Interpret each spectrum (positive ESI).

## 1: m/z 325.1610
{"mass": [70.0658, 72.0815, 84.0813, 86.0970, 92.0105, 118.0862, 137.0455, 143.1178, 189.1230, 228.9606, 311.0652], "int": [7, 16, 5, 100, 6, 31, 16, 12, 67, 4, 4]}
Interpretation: Small ions: 143.1178 C7H15N2O+, 118.0862 C5H12NO2+, 86.0970 C5H12N+, 84.0813 C5H10N+, 70.0658 C4H8N+. Often a marker: 86.0970 (leucine or isoleucine immonium); isomers are possible. Formula candidates: C13H21N6O4+ (score 0.28, explains 75%). Eluted at 137 s.

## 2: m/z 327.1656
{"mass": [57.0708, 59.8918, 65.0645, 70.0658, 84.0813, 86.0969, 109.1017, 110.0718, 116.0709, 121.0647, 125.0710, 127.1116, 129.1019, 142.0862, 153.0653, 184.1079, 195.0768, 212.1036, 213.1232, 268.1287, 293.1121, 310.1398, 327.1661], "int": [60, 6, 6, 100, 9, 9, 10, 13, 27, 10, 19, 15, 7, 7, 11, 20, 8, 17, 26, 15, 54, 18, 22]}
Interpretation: Likely formula C14H22N4O5 ([M+H]+, ion C14H23N4O5+). Confidence 0.73. Eluted at 138 s.
Peak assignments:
- m/z 57.0708 C4H9+
- m/z 70.0658 C4H8N+
- m/z 84.0813 C5H10N+
- m/z 86.0969 C5H12N+
- m/z 109.1017 C8H13+
- m/z 110.0718 C5H8N3+
- m/z 116.0709 C5H10NO2+
- m/z 121.0647 C8H9O+
- m/z 125.0710 C6H9N2O+
- m/z 127.1116 C8H15O+
- m/z 129.1019 C6H13N2O+
- m/z 142.0862 C7H12NO2+
- m/z 153.0653 C7H9N2O2+
- m/z 184.1079 C8H14N3O2+
- m/z 195.0768 C9H11N2O3+
- m/z 212.1036 C9H14N3O3+
- m/z 213.1232 C10H17N2O3+
- m/z 310.1398 C14H20N3O5+ loss of NH3
- m/z 327.1661 precursor
Possible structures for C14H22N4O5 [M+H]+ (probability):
- Asn-Pro-Pro, NC(=O)CC(N)C(=O)N1CCCC1C(=O)N1CCCC1C(=O)O, p=0.28
- Pro-Asn-Pro, NC(=O)CC(NC(=O)C1CCCN1)C(=O)N1CCCC1C(=O)O, p=0.08
- other, p=0.64

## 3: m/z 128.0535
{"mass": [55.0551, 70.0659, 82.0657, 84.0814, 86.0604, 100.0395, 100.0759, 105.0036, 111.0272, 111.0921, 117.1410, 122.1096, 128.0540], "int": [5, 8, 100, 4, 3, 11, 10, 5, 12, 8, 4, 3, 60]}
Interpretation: Precursor loses NH3 to 111.0272. Small ions: 82.0657 C5H8N+. Eluted at 161 s.

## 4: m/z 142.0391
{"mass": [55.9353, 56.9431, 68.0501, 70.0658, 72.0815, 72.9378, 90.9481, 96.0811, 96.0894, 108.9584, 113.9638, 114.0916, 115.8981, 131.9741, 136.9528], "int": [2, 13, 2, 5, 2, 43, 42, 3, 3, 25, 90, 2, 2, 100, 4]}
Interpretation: Reads as inorganic or metal-containing ion. Confidence 0.80. Eluted at 200 s.

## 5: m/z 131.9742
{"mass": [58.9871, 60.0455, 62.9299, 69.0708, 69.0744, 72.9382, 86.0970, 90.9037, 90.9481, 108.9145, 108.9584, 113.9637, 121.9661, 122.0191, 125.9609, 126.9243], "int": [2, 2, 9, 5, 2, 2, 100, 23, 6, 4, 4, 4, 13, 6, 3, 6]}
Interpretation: Reads as inorganic or metal-containing ion. This scan alone may not settle the call. Confidence 0.78. Eluted at 307 s.

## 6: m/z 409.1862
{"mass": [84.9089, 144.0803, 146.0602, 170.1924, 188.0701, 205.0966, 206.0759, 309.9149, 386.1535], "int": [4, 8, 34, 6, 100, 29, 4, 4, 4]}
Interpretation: [2M+H]+ of C11H12N2O2, probably Tryptophan, NC(Cc1c[nH]c2ccccc12)C(=O)O. This ion alone may not settle the call. Confidence 0.77. Eluted at 346 s.
Peak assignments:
- m/z 144.0803 C10H10N+
- m/z 146.0602 C9H8NO+
- m/z 188.0701 C9H8N4O+•

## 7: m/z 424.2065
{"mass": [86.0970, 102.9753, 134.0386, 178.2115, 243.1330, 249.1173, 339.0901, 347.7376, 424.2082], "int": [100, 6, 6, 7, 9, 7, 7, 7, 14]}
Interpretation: Likely formula C20H29N3O7 ([M+H]+, ion C20H30N3O7+). This scan alone may not settle the call. Confidence 0.92. Eluted at 473 s.
Peak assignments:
- m/z 86.0970 C5H12N+
- m/z 424.2082 precursor

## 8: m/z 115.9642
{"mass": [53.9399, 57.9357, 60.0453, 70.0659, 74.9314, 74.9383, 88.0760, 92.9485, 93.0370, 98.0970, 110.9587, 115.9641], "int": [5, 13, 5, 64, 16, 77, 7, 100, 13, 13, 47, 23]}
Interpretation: Reads as inorganic or metal-containing ion. Confidence 0.80. Eluted at 600 s.

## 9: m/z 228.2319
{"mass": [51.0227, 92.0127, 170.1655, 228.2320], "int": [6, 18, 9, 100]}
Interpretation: Tentative composition C14H30NO+. Eluted at 646 s.

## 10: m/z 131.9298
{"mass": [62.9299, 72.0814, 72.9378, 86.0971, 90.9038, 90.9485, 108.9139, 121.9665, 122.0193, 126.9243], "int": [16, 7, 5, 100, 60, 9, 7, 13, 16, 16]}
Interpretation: Reads as inorganic or metal-containing ion. Confidence 0.80. Eluted at 689 s.

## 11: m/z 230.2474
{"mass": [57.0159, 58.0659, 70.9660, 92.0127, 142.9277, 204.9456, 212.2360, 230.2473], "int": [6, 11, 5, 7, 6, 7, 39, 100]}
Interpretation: Likely formula C14H31NO ([M+H]+, ion C14H32NO+). Eluted at 937 s.

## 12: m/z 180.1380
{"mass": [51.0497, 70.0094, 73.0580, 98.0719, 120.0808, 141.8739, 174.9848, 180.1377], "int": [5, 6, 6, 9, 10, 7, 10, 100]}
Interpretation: Tentative composition C11H18NO+. Eluted at 1160 s.

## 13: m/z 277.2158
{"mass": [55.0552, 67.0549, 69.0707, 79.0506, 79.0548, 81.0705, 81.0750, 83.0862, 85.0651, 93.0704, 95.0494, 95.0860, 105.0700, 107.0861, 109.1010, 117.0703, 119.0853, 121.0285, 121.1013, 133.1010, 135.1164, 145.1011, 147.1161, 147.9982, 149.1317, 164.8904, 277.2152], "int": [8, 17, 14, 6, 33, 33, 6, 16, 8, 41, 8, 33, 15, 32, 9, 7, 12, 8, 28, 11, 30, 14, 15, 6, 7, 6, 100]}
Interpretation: Formula candidates: C18H29O2+ (score 0.66, explains 76%). If C18H29O2+: fragment formulas: 145.1011 C11H13+, 135.1164 C10H15+, 133.1010 C10H13+, 121.1013 C9H13+, 121.0285 C7H5O2+, 119.0853 C9H11+, 117.0703 C9H9+, 109.1010 C8H13+, 107.0861 C8H11+, 105.0700 C8H9+, 95.0860 C7H11+, 95.0494 C6H7O+, 93.0704 C7H9+, 85.0651 C5H9O+, 83.0862 C6H11+, 81.0705 C6H9+, 79.0548 C6H7+, 69.0707 C5H9+, 67.0549 C5H7+, 55.0552 C4H7+. Eluted at 1383 s.

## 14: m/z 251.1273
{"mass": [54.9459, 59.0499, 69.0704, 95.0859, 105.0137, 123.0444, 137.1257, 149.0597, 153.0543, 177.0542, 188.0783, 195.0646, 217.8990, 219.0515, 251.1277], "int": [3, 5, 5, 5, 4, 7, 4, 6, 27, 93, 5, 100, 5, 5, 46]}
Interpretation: Precursor loses C4H8 to 195.0646. Small ions: 123.0444 C7H7O2+, 95.0859 C7H11+. Eluted at 1473 s.

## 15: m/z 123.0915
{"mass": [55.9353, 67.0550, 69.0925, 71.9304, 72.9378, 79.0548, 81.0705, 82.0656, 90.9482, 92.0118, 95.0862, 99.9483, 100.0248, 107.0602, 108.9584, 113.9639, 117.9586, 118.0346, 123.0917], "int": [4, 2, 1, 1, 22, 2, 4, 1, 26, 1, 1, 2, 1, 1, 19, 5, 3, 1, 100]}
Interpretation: Reads as inorganic or metal-containing ion. This scan alone may not settle the call. Confidence 0.78. Eluted at 1568 s.

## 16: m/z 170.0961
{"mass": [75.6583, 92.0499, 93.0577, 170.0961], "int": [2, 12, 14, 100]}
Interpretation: Composition C12H12N+; not identified further. Confidence 1.00. Eluted at 1772 s.
Peak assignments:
- m/z 92.0499 C6H6N+ loss of C6H6
- m/z 93.0577 C6H7N+•
- m/z 170.0961 precursor

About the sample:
Mass spectrometer: Q Exactive
Sample: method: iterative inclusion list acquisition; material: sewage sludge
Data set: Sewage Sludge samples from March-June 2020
